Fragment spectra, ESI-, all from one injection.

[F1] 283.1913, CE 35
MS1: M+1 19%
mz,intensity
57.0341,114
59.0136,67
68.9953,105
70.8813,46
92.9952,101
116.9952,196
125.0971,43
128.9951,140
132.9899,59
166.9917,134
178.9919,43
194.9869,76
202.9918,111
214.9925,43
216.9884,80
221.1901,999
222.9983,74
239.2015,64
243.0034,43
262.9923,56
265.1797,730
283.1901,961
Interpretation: Probably FA 16:2;O2, C16H28O4, as [M-H]-. (p = 0.76). Retention time: 553 s.
Peak assignments: 283.1901 precursor | 265.1797 C16H25O3- | 221.1901 C15H25O- | 125.0971 C8H13O- | 59.0136 C2H3O2- | 57.0341 C3H5O-

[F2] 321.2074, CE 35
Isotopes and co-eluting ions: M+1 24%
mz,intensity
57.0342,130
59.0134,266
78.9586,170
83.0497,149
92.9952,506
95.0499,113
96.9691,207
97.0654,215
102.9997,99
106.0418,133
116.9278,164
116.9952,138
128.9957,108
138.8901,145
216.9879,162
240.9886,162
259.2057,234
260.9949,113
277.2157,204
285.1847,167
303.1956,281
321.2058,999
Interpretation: Composition C19H29O4-; not identified further. Retention time: 570 s.

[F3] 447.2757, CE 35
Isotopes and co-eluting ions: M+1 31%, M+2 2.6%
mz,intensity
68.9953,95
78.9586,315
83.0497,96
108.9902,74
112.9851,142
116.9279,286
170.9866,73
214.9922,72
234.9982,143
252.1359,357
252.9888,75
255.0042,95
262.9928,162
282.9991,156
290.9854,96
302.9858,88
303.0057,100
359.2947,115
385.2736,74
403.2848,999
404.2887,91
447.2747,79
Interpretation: Likely formula C26H40O6 ([M-H]-, ion C26H39O6-). Retention time: 570 s.

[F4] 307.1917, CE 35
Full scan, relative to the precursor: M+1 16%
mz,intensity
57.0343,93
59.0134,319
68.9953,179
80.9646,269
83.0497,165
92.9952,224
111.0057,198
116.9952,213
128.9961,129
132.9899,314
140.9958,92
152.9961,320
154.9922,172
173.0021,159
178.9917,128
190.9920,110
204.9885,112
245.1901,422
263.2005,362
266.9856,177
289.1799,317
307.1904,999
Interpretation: Likely formula C18H28O4 ([M-H]-, ion C18H27O4-). Much of the strong signal is not assigned to this ion. Retention time: 558 s.

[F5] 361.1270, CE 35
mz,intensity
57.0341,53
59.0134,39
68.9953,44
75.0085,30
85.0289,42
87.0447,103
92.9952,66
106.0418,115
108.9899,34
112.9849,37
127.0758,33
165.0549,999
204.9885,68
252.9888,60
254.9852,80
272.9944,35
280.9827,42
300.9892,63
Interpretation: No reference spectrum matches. No confident formula. The spectrum may be mixed. Retention time: 562 s.

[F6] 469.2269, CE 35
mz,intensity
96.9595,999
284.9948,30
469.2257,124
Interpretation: Tentative composition C24H37O7S-. (p = 0.51) The spectrum may be mixed. Retention time: 567 s.
Peak assignments: 469.2257 precursor | 96.9595 HO4S-

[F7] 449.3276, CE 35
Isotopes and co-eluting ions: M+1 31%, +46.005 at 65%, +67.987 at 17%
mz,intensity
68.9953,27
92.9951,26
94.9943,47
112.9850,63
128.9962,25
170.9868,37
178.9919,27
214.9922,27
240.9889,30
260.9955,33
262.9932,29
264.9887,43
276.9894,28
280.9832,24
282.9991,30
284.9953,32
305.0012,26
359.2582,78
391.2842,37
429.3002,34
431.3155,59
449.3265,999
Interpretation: Likely formula C27H46O5 ([M-H]-, ion C27H45O5-). Retention time: 547 s.

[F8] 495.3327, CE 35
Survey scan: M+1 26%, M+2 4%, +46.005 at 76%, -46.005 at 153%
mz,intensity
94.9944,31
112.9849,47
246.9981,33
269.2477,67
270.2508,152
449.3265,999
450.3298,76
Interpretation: Tentative composition C28H47O7-. Retention time: 548 s.

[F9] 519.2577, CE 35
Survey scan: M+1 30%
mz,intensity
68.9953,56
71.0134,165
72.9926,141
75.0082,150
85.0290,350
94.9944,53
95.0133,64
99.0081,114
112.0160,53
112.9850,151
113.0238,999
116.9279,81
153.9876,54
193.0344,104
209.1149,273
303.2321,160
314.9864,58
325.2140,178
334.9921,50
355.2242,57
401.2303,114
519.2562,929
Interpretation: Likely formula C26H42O9 ([M+Na-2H]-, ion C26H40NaO9-). This ion alone may not settle the call. (p = 0.89). Retention time: 545 s.
Peak assignments: 519.2562 precursor | 401.2303 C24H33O5- | 355.2242 C21H32NaO3- | 325.2140 C20H30NaO2- | 303.2321 C20H31O2- | 209.1149 C10H18NaO3- | 193.0344 C6H9O7- | 113.0238 C5H5O3- | 112.9850 C2H2NaO4- | 99.0081 C4H3O3- | 95.0133 C5H3O2- | 85.0290 C4H5O2- | 75.0082 C2H3O3- | 72.9926 C2HO3- | 71.0134 C3H3O2- | 68.9953 CH2NaO2-

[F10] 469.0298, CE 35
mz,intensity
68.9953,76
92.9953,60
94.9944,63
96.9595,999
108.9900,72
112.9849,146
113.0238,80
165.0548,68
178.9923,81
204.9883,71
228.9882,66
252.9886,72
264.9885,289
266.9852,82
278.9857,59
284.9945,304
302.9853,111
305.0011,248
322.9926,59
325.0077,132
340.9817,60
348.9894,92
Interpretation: Reads as metal adduct ion. (p = 0.53) The spectrum may be mixed. Retention time: 576 s.

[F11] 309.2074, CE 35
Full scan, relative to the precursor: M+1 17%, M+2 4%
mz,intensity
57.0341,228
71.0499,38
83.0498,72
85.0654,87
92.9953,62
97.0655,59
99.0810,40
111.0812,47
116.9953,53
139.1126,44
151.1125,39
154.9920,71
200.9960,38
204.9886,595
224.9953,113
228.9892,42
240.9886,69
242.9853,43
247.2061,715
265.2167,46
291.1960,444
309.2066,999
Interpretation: Likely formula C18H30O4 ([M-H]-, ion C18H29O4-). (p = 0.97). Retention time: 569 s.
Peak assignments: 309.2066 precursor | 291.1960 C18H27O3- | 265.2167 C17H29O2- | 247.2061 C17H27O- | 151.1125 C10H15O- | 139.1126 C9H15O- | 111.0812 C7H11O- | 99.0810 C6H11O- | 97.0655 C6H9O- | 85.0654 C5H9O- | 83.0498 C5H7O- | 71.0499 C4H7O- | 57.0341 C3H5O-

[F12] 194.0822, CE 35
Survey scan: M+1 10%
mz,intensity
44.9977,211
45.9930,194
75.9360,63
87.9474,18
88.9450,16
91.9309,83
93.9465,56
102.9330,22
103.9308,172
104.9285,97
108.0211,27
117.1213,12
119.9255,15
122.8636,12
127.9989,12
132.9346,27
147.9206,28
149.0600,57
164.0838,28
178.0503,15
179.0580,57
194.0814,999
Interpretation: Likely formula C10H13NO3 ([M-H]-, ion C10H12NO3-). Retention time: 556 s.

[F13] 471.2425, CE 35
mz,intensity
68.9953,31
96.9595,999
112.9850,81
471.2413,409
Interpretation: Likely formula C24H40O7S ([M-H]-, ion C24H39O7S-). This scan alone may not settle the call. (p = 0.90) The spectrum may be mixed. Retention time: 560 s.
Candidates for C24H40O7S [M-H]-, with the chance of each: 3-Ketopetromyzonol sulfate, CC(CCCOS(=O)(=O)O)C1CCC2C3C(O)CC4CC(=O)CCC4(C)C3CC(O)C12C 0.13 | deoxycholic acid 12-sulfate, CC(CCC(=O)O)C1CCC2C3CCC4CC(O)CCC4(C)C3CC(OS(=O)(=O)O)C12C 0.04 | Chenodeoxycholic acid sulfate, CC(CCC(=O)O)C1CCC2C3C(OS(=O)(=O)O)CC4CC(O)CCC4(C)C3CCC12C 0.04 | Ursodeoxycholic acid 3-sulfate, CC(CCC(=O)O)C1CCC2C3C(O)CC4CC(OS(=O)(=O)O)CCC4(C)C3CCC12C 0.04 | deoxycholic acid sulfate, CC(CCC(=O)OS(=O)(=O)O)C1CCC2C3C(O)CC4CCCCC4(C)C3CC(O)C12C 0.03 | other 0.72
Peak assignments: 471.2413 precursor | 96.9595 HO4S-

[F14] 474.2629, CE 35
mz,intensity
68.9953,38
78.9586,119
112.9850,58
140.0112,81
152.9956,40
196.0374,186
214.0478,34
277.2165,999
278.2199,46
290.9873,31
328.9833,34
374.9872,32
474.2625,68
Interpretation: Likely formula C23H42NO7P ([M-H]-, ion C23H41NO7P-). (p = 0.98) The spectrum may be mixed. Retention time: 573 s.
Peak assignments: 474.2625 precursor | 277.2165 C18H29O2- | 196.0374 C5H11NO5P- | 140.0112 C2H7NO4P- | 78.9586 O3P-

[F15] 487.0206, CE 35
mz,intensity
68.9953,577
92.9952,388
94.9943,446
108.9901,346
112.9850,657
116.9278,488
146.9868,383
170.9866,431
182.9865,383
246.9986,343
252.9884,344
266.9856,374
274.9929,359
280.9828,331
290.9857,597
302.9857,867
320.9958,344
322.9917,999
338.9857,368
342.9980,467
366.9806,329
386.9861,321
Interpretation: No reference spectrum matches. No confident formula. The spectrum may be mixed. Retention time: 567 s.

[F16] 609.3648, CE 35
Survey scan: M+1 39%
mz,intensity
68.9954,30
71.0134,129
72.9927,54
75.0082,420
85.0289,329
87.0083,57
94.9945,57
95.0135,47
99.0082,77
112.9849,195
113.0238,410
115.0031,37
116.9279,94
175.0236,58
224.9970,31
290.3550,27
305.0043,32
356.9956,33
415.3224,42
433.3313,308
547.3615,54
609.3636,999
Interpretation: Likely formula C33H54O10 ([M-H]-, ion C33H53O10-). Likely class: Steroids and steroid derivatives. (p = 0.85). Retention time: 567 s.
Candidates for C33H54O10 [M-H]-, with the chance of each: CCC1C(O)C2C3CCC(C(C)CCC(=O)O)C3(C)CCC2C2(C)CCC(OC3OC(C(=O)O)C(O)C(O)C3O)CC12C 0.19 | CC(CCCC(C)C1CCC2C3C(O)CC4CC(OC5OC(C(=O)O)C(O)C(O)C5O)CCC4(C)C3CCC12C)C(=O)O (in silico) 0.05 | other 0.76
Peak assignments: 609.3636 precursor | 547.3615 C32H51O7- | 433.3313 C27H45O4- | 175.0236 C6H7O6- | 115.0031 C4H3O4- | 113.0238 C5H5O3- | 99.0082 C4H3O3- | 95.0135 C5H3O2- | 87.0083 C3H3O3- | 85.0289 C4H5O2- | 75.0082 C2H3O3- | 72.9927 C2HO3- | 71.0134 C3H3O2-

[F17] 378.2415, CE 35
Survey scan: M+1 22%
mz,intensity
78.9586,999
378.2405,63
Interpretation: Probably SPBP 18:1;O2, C18H38NO5P, as [M-H]-. (p = 0.87). Retention time: 570 s.
Peak assignments: 378.2405 precursor | 78.9586 O3P-

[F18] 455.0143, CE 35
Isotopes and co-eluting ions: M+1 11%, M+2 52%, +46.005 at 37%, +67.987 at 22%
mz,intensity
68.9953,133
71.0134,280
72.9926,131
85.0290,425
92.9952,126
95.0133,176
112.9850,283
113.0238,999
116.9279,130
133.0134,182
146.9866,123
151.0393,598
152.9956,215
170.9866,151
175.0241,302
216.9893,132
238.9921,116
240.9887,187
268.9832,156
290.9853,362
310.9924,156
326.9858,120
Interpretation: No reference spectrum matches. No confident formula. Retention time: 560 s.

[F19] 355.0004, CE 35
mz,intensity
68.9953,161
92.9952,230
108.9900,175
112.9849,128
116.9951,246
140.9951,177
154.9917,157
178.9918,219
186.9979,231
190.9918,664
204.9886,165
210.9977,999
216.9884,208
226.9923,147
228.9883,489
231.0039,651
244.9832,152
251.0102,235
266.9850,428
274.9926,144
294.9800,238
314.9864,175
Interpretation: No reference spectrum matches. No confident formula. The spectrum may be mixed. Retention time: 553 s.

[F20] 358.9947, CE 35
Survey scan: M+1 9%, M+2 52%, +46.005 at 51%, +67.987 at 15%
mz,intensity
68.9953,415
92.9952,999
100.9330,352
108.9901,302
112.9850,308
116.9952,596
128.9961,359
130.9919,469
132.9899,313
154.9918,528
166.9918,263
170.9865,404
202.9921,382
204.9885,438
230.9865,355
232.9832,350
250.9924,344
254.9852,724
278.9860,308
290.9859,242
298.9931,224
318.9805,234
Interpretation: Reads as metal adduct ion. (p = 0.78). Retention time: 556 s.

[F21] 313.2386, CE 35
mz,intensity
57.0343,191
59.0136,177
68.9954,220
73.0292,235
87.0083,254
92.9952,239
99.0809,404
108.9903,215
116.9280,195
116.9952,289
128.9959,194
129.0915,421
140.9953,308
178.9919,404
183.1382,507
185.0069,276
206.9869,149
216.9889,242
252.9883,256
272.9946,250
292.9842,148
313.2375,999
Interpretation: Likely formula C18H34O4 ([M-H]-, ion C18H33O4-). Much of the strong signal is not assigned to this ion. The spectrum may be mixed. Retention time: 556 s.

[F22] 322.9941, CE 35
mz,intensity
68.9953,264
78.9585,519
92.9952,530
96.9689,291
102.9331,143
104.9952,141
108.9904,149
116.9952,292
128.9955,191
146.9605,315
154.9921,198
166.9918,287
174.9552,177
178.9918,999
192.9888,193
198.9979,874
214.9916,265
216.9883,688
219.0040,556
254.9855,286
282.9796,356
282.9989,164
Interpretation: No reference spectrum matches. No confident formula. Losses from the precursor: C6H8O6 to 146.9605. The spectrum may be mixed. Retention time: 550 s.

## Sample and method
Species: Homo sapiens
Mass spectrometer: Thermo Orbitrap Fusion Lumos Tribrid
Preparation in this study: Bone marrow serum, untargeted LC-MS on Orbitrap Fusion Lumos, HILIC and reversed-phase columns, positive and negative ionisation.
Time: day 28 after CAR T infusion
Method: reversed-phase negative
Material: bone marrow serum
Treatment: CD19 CAR T cell therapy
Clinical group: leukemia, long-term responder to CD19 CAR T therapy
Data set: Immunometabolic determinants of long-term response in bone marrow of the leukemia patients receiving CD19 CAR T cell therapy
